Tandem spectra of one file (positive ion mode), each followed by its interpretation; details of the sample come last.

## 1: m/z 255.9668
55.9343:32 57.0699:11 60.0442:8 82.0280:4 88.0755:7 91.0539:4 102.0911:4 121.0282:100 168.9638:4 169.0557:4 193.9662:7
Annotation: Unknown. Retention 171 s.

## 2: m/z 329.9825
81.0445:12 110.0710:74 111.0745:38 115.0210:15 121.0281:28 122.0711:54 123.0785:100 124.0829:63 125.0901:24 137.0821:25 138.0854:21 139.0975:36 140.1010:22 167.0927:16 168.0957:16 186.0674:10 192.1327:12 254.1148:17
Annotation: Fragments with one fitting formula: 122.0711 C6H8N3+, 110.0710 C5H8N3+, 81.0445 C4H5N2+. Retention 170 s.

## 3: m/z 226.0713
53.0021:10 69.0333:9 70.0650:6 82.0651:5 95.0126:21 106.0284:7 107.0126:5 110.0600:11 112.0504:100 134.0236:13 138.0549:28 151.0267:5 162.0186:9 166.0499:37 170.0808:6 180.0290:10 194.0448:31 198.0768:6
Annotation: Ion formula probably C10H12NO5+. This spectrum alone may not be enough to confirm it. Retention 146 s.
Peak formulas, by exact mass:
53.0021 C3HO+ (loss of C7H11NO4)
69.0333 C4H5O+ (loss of C6H7NO4)
70.0650 C4H8N+ (loss of C6H4O5)
82.0651 C5H8N+ (loss of C5H4O5)
95.0126 C5H3O2+ (loss of C5H9NO3)
106.0284 C6H4NO+ (loss of C4H8O4)
110.0600 C6H8NO+ (loss of C4H4O4)
134.0236 C7H4NO2+ (loss of C3H8O3)
138.0549 C7H8NO2+ (loss of C3H4O3)
166.0499 C8H8NO3+ (loss of C2H4O2)
170.0808 C8H12NO3+ (loss of C2O2)
180.0290 C8H6NO4+ (loss of C2H6O)
194.0448 C9H8NO4+ (loss of CH4O)
198.0768 C9H12NO4+ (loss of CO)
Structure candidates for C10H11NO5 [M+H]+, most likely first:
HDMBOA, COc1ccc2c(c1)OC(O)C(=O)N2OC: 0.47
something else: 0.53

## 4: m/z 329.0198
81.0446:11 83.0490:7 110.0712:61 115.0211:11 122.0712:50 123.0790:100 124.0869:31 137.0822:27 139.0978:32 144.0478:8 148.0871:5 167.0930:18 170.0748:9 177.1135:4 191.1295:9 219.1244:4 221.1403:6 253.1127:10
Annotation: Fragments with one fitting formula: 124.0869 C6H10N3+, 122.0712 C6H8N3+, 110.0712 C5H8N3+, 83.0490 C5H7O+, 81.0446 C4H5N2+. Retention 166 s.

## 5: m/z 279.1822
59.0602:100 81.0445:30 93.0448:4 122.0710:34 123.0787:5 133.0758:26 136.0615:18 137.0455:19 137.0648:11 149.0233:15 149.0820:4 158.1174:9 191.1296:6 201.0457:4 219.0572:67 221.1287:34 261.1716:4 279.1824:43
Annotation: Fragments with one fitting formula: 158.1174 C8H16NO2+, 137.0455 C5H5N4O+, 133.0758 C8H9N2+, 122.0710 C6H8N3+, 81.0445 C4H5N2+, 59.0602 C2H7N2+. Retention 159 s.

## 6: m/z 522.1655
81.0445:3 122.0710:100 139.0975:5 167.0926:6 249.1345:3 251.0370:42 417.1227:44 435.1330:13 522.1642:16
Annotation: Fragments with one fitting formula: 167.0926 C7H11N4O+, 122.0710 C6H8N3+. Candidate ion formulas, none certain: C22H28N5O8S+ 0.17. Retention 130 s.

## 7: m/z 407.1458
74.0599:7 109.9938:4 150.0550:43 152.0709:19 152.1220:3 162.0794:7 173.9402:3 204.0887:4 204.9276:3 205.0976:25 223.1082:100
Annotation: Candidate ion formulas, none certain: C19H23N2O8+ 0.72. If right, neutral C19H22N2O8, [M+H]+. If C19H23N2O8+: peaks explained: 223.1082 C11H15N2O3+, 205.0976 C11H13N2O2+, 152.0709 C8H10NO2+, 150.0550 C8H8NO2+, 74.0599 C3H8NO+. Retention 159 s.

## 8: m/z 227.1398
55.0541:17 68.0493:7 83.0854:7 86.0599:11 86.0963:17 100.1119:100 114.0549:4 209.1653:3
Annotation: Ion C11H19N2O3+, likely [M+H]+ of C11H18N2O3; structure open. Retention 167 s.
Peak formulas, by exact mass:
55.0541 C4H7+ (loss of C7H12N2O3)
68.0493 C4H6N+ (loss of C7H13NO3)
83.0854 C6H11+ (loss of C5H8N2O3)
86.0599 C4H8NO+ (loss of C7H11NO2)
86.0963 C5H12N+ (loss of C6H7NO3)
100.1119 C6H14N+ (loss of C5H5NO3)
114.0549 C5H8NO2+ (loss of C6H11NO)
Structure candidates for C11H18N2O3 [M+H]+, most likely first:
CCC(C)C(NC(=O)C1CC=CN1)C(=O)O (in silico): 0.11
something else: 0.89

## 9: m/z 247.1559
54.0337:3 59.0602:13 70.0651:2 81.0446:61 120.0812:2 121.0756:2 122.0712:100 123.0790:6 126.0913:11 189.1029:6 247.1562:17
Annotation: Candidate ion formulas, none certain: C13H19N4O+ 0.76. If right, neutral C13H18N4O, [M+H]+. If C13H19N4O+: peaks explained: 189.1029 C11H13N2O+, 126.0913 C7H12NO+, 122.0712 C6H8N3+, 81.0446 C4H5N2+, 59.0602 C2H7N2+. Retention 174 s.

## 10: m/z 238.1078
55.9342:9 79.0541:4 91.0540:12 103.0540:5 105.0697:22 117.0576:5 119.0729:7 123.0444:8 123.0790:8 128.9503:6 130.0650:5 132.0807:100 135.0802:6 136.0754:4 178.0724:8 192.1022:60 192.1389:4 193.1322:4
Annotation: Tentatively 2-[(2-methoxyacetyl)amino]-3-phenylpropanoic acid, COCC(=O)NC(Cc1ccccc1)C(=O)O or a related isomer (C12H15NO4, [M+H]+). Retention 150 s.
Peak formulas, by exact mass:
91.0540 C7H7+ (loss of C5H9NO4)
103.0540 C8H7+ (loss of C4H9NO4)
105.0697 C8H9+ (loss of C4H7NO4)
123.0444 C7H7O2+ (loss of C5H9NO2)
130.0650 C9H8N+ (loss of C3H8O4)
132.0807 C9H10N+ (loss of C3H6O4)
135.0802 C9H11O+ (loss of C3H5NO3)
192.1022 C11H14NO2+ (loss of CH2O2)
Structure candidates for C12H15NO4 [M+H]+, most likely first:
2-[(2-methoxyacetyl)amino]-3-phenylpropanoic acid, COCC(=O)NC(Cc1ccccc1)C(=O)O: 0.27
N-lactoyl-phenylalanine, CC(O)C(=O)NC(Cc1ccccc1)C(=O)O: 0.05
something else: 0.68

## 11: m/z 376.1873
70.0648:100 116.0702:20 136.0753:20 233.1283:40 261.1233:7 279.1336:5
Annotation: Tentatively Pro-Tyr-Pro, O=C(NC(Cc1ccc(O)cc1)C(=O)N1CCCC1C(=O)O)C1CCCN1 or a related isomer (C19H25N3O5, [M+H]+). Retention 144 s.
Peak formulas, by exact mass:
70.0648 C4H8N+
116.0702 C5H10NO2+
136.0753 C8H10NO+
233.1283 C13H17N2O2+ (loss of C6H9NO3)
261.1233 C14H17N2O3+ (loss of C5H9NO2)
279.1336 C14H19N2O4+ (loss of C5H7NO)
Structure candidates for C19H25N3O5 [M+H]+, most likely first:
Pro-Tyr-Pro, O=C(NC(Cc1ccc(O)cc1)C(=O)N1CCCC1C(=O)O)C1CCCN1: 0.68
Tyr-Pro-Pro, NC(Cc1ccc(O)cc1)C(=O)N1CCCC1C(=O)N1CCCC1C(=O)O: 0.03
something else: 0.29

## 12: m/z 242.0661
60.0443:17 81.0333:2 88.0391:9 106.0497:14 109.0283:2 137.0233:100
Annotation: [M+H]+ of C10H11NO6; best candidate, uncertain: N-(2,3-Dihydroxybenzoyl)-serine, O=C(NC(CO)C(=O)O)c1cccc(O)c1O. Retention 142 s.
Peak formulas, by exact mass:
60.0443 C2H6NO+ (loss of C8H6O5)
88.0391 C3H6NO2+ (loss of C7H6O4)
106.0497 C3H8NO3+ (loss of C7H4O3)
137.0233 C7H5O3+ (loss of C3H7NO3)
Structure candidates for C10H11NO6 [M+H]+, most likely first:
N-(2,3-Dihydroxybenzoyl)-serine, O=C(NC(CO)C(=O)O)c1cccc(O)c1O: 0.52
2-[(2,4-dihydroxybenzoyl)amino]-3-hydroxypropanoic acid, O=C(NC(CO)C(=O)O)c1ccc(O)cc1O: 0.14
2-[(2,6-dihydroxybenzoyl)amino]-3-hydroxypropanoic acid, O=C(NC(CO)C(=O)O)c1c(O)cccc1O: 0.07
something else: 0.27

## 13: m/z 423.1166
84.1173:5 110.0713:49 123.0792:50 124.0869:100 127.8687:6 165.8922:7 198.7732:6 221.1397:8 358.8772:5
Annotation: Fragments with one fitting formula: 124.0869 C6H10N3+, 110.0713 C5H8N3+. Retention 175 s.

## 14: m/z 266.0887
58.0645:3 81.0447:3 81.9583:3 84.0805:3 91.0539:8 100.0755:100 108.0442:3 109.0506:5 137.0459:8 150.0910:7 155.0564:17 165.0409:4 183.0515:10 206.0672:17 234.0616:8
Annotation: Ion formula probably C10H12N5O4+. Retention 136 s.

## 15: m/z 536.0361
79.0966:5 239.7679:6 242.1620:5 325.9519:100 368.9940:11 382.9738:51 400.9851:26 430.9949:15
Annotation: Likely inorganic or metal-containing ion. Retention 142 s.

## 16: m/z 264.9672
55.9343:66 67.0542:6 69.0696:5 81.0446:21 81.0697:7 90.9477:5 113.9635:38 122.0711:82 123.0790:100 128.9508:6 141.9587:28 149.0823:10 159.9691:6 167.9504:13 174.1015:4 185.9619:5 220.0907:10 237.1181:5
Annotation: Unassigned. Retention 166 s.

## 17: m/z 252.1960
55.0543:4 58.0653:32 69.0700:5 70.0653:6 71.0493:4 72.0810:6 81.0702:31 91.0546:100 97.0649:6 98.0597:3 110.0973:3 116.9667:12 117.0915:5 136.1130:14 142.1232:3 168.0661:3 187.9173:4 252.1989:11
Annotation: Ion C15H26NO2+, likely [M]+ of C15H26NO2; structure open. Retention 136 s.
Peak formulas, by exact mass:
58.0653 C3H8N+ (loss of C12H18O2)
69.0700 C5H9+ (loss of C10H17NO2)
70.0653 C4H8N+ (loss of C11H18O2)
72.0810 C4H10N+ (loss of C11H16O2)
81.0702 C6H9+ (loss of C9H17NO2)
91.0546 C7H7+ (loss of C8H19NO2)
97.0649 C6H9O+ (loss of C9H17NO)
117.0915 C6H13O2+ (loss of C9H13N)
Structure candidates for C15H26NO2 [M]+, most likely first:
C[N+](C)(CCCCC(O)CO)Cc1ccccc1 (in silico): 0.20
something else: 0.80

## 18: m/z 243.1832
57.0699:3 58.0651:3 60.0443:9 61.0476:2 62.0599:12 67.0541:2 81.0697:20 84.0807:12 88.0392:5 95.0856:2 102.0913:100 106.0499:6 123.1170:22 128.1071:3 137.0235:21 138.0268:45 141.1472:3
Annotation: Fragments with one fitting formula: 123.1170 C9H15+, 102.0913 C5H12NO+, 88.0392 C3H6NO2+, 84.0807 C5H10N+, 81.0697 C6H9+, 62.0599 C2H8NO+, 60.0443 C2H6NO+. Retention 142 s.

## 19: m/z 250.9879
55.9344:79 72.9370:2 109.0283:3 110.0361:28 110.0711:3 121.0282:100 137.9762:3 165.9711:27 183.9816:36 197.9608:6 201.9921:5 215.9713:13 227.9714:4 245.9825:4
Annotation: Likely inorganic or metal-containing ion. Retention 171 s.

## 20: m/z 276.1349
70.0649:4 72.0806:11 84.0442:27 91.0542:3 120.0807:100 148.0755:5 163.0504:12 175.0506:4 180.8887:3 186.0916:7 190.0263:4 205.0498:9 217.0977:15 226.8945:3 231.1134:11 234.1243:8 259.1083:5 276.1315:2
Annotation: Tentatively tryptophylalanine, CC(NC(=O)C(N)Cc1c[nH]c2ccccc12)C(=O)O or a related isomer (C14H17N3O3, [M+H]+). A better scan would help confirm this. Retention 154 s.
Peak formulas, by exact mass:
72.0806 C4H10N+
84.0442 C4H6NO+ (loss of C10H12N2O2)
120.0807 C8H10N+ (loss of C6H8N2O3)
148.0755 C9H10NO+ (loss of C5H8N2O2)
163.0504 C8H7N2O2+ (loss of C6H11NO)
186.0916 C12H12NO+ (loss of C2H6N2O2)
217.0977 C12H13N2O2+ (loss of C2H5NO)
231.1134 C13H15N2O2+ (loss of CH3NO)
234.1243 C12H16N3O2+ (loss of C2H2O)
259.1083 C14H15N2O3+ (loss of NH3)
276.1315 precursor
Structure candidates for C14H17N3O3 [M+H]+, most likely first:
tryptophylalanine, CC(NC(=O)C(N)Cc1c[nH]c2ccccc12)C(=O)O: 0.57
Alanyl-tryptophan, CC(N)C(=O)NC(Cc1c[nH]c2ccccc12)C(=O)O: 0.03
something else: 0.40

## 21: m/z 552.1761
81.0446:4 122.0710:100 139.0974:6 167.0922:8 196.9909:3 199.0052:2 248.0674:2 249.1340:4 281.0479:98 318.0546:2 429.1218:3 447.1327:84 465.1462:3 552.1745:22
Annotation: Fragments with one fitting formula: 167.0922 C7H11N4O+, 139.0974 C6H11N4+, 122.0710 C6H8N3+. Candidate ion formulas, none certain: C23H30N5O9S+ 0.08. Retention 163 s.

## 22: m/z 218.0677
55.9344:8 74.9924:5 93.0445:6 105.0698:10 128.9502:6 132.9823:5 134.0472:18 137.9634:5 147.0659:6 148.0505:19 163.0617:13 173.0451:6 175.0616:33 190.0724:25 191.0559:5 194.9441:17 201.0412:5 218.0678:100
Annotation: Ion C9H8N5O2+, likely [M+H]+ of C9H7N5O2; structure open. Retention 135 s.
Peak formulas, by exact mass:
93.0445 C5H5N2+ (loss of C4H3N3O2)
134.0472 C7H6N2O+•
147.0659 C7H7N4+ (loss of C2HNO2)
148.0505 C7H6N3O+ (loss of C2H2N2O)
163.0617 C7H7N4O+ (loss of C2HNO)
173.0451 C8H5N4O+ (loss of CH3NO)
175.0616 C8H7N4O+ (loss of HNCO)
190.0724 C8H8N5O+ (loss of CO)
191.0559 C8H7N4O2+ (loss of HCN)
201.0412 C9H5N4O2+ (loss of NH3)
218.0678 precursor

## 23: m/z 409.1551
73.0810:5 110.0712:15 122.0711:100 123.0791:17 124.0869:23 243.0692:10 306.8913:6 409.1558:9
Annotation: Fragments with one fitting formula: 124.0869 C6H10N3+, 122.0711 C6H8N3+, 110.0712 C5H8N3+. Candidate ion formulas, none certain: C18H25N4O5S+ 0.11. Retention 143 s.

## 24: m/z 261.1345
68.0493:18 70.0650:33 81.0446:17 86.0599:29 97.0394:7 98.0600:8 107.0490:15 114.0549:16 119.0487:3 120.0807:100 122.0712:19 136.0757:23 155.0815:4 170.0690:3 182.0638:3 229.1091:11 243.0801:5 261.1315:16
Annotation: Fragments with one fitting formula: 136.0757 C8H10NO+, 122.0712 C6H8N3+, 120.0807 C8H10N+, 114.0549 C5H8NO2+, 98.0600 C5H8NO+, 97.0394 C4H5N2O+, 86.0599 C4H8NO+, 81.0446 C4H5N2+, 70.0650 C4H8N+, 68.0493 C4H6N+. Candidate ion formulas, none certain: C13H17N4O2+ 0.15. Retention 138 s.

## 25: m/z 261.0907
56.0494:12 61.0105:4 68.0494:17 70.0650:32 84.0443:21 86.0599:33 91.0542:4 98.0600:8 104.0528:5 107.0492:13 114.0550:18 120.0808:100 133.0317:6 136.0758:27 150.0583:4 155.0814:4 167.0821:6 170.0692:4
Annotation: Ion formula probably C10H17N2O4S+. Retention 154 s.
Peak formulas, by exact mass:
56.0494 C3H6N+
68.0494 C4H6N+ (loss of C6H11NO4S)
70.0650 C4H8N+ (loss of C6H9NO4S)
84.0443 C4H6NO+ (loss of C6H11NO3S)
86.0599 C4H8NO+ (loss of C6H9NO3S)
98.0600 C5H8NO+ (loss of C5H9NO3S)
104.0528 C4H10NS+ (loss of C6H7NO4)
107.0492 C7H7O+ (loss of C3H10N2O3S)
114.0550 C5H8NO2+ (loss of C5H9NO2S)
120.0808 C8H10N+ (loss of C2H7NO4S)
133.0317 C5H9O2S+ (loss of C5H8N2O2)
136.0758 C8H10NO+ (loss of C2H7NO3S)
150.0583 C5H12NO2S+ (loss of C5H5NO2)
167.0821 C8H11N2O2+ (loss of C2H6O2S)

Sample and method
Species: Escherichia coli
Acquired on: Orbitrap ID-X
Study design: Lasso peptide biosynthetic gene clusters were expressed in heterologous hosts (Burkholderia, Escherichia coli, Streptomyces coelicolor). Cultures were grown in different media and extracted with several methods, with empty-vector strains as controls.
Method: Orbitrap ID-X LC-MS/MS
Extract: butanol
Study: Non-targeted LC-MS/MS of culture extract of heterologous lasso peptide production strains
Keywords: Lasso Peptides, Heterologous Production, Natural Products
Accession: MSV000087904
